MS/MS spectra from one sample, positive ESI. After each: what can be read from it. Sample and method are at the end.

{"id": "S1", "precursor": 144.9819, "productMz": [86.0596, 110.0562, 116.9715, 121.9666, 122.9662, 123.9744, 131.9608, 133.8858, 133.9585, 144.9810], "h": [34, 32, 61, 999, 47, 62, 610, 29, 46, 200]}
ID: Reads as inorganic or metal-containing ion. tR 589 s.

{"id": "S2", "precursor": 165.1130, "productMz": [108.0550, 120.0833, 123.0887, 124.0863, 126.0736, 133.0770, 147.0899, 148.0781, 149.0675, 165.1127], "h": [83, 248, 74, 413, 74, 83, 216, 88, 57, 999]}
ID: Ion formula probably C8H13N4+. This scan alone may not settle the call. tR 596 s.

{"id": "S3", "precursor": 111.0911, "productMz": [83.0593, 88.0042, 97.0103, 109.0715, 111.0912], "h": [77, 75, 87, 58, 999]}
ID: Ion formula probably C6H11N2+. This scan alone may not settle the call. tR 599 s.

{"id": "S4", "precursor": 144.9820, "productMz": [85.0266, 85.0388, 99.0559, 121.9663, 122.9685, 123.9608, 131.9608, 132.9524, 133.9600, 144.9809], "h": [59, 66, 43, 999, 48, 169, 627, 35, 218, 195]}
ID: Reads as inorganic or metal-containing ion. tR 587 s.

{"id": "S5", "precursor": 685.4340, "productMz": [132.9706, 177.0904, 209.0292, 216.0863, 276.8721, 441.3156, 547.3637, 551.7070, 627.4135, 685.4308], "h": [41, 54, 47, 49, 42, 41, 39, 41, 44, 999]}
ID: Ion formula probably C42H63NaO4P+. This scan alone may not settle the call. tR 576 s.

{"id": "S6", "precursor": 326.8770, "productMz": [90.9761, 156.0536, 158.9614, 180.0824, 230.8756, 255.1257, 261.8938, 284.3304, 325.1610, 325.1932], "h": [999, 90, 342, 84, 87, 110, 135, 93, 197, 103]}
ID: Reads as salt cluster ion (C2H4O4Cl2F3Na3K+). This scan alone may not settle the call. tR 592 s.

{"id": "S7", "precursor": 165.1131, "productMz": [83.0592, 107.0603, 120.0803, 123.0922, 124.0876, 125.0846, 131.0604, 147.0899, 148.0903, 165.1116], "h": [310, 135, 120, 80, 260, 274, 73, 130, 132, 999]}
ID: Ion formula probably C8H13N4+. tR 598 s.

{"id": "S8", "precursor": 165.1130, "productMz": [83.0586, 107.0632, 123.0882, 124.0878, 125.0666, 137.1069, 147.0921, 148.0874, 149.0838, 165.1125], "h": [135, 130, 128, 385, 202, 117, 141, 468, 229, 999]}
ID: Ion formula probably C8H13N4+. tR 599 s.

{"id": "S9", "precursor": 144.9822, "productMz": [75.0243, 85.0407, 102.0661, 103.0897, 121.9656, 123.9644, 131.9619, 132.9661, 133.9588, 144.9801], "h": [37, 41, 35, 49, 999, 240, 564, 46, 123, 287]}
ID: Reads as inorganic or metal-containing ion. tR 588 s.

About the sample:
Study organism: Homo sapiens
MS platform: maXis
Material: culture supernatant
Extract: SPE, 100% methanol elution
Method: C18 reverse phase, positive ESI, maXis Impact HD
Medium: reinforced clostridial medium
Strain: Citrobacter freundii 4 7 47CFAA
Setting: aerobic
Title: HMP cultures full set
Keywords: bacteria, cultures, gut
